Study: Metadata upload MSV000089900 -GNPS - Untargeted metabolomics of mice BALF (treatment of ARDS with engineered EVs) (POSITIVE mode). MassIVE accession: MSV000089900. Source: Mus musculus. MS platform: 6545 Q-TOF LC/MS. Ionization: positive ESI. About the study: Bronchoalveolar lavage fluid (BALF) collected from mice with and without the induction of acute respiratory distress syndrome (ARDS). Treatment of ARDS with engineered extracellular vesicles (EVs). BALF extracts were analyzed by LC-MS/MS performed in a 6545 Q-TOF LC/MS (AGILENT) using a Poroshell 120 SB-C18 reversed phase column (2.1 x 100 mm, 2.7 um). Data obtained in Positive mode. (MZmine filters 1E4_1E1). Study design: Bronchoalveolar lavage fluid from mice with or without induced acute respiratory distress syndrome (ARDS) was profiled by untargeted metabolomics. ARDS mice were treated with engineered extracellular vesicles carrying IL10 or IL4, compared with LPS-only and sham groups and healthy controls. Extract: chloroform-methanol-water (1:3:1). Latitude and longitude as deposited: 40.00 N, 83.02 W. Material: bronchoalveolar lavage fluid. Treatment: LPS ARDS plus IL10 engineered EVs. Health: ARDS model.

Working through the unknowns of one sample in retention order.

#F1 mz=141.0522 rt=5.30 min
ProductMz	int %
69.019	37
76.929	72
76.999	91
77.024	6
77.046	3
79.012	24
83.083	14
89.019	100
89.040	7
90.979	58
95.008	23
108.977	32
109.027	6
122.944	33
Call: Formula: undetermined. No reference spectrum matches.

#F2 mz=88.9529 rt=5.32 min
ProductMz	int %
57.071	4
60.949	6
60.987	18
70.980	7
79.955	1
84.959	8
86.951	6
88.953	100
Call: Reads as inorganic or metal-containing ion.

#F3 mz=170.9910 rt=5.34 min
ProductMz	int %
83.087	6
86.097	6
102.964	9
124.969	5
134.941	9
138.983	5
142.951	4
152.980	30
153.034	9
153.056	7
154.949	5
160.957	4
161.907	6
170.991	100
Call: Reads as inorganic or metal-containing ion. This scan alone may not settle the call.

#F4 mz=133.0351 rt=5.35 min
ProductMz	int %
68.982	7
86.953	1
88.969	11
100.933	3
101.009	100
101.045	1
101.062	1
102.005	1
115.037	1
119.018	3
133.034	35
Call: Likely magnesium adduct ion: MgC3H9O4+. This scan alone may not settle the call.

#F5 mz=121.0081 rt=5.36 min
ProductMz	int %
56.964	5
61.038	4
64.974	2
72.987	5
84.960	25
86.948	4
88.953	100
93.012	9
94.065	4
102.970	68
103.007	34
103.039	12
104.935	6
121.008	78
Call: Reads as inorganic or metal-containing ion.

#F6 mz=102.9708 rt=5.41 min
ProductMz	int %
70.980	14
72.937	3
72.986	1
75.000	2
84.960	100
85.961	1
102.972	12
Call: Reads as inorganic or metal-containing ion.

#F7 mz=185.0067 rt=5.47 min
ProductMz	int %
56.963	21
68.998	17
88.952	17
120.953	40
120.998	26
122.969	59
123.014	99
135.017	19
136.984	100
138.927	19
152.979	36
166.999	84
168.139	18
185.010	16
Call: Reads as inorganic or metal-containing ion. This scan alone may not settle the call.

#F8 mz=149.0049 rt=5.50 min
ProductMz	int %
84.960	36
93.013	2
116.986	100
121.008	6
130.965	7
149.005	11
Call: Reads as inorganic or metal-containing ion.

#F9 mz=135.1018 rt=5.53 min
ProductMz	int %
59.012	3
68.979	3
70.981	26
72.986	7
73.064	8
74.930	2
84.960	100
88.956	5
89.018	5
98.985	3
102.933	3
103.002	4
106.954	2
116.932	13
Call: Best ion formula, uncertain: C6H15O3+. Some main peaks are unassigned, so the spectrum may be mixed.

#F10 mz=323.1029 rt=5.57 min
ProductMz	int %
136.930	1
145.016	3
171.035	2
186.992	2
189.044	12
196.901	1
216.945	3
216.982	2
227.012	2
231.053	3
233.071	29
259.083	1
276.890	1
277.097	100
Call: Reads as metal adduct ion.

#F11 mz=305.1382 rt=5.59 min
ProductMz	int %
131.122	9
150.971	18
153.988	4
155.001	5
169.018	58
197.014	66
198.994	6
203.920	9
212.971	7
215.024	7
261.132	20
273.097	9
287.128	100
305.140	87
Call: Best ion formula, uncertain: C17H21O5+.

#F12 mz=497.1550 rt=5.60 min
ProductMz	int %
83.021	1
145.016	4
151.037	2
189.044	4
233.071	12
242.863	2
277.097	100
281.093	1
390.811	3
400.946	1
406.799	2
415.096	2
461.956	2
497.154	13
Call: Ranked ion formulas (unconfirmed): C23H26N2NaO9+ (77% of fragment height). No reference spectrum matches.

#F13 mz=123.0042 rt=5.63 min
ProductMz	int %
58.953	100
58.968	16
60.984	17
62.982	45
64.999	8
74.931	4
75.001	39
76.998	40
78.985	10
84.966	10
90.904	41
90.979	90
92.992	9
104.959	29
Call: Reads as inorganic or metal-containing ion. This scan alone may not settle the call.

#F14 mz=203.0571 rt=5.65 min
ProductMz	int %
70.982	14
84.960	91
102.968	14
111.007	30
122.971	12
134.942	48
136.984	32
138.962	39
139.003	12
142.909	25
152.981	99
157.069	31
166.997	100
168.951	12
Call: Best ion formula, uncertain: C8H11O6+. This scan alone may not settle the call. Some main peaks are unassigned, so the spectrum may be mixed.

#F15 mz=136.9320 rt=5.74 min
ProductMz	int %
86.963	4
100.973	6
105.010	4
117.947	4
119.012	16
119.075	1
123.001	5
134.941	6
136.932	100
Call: Reads as inorganic or metal-containing ion. This scan alone may not settle the call.
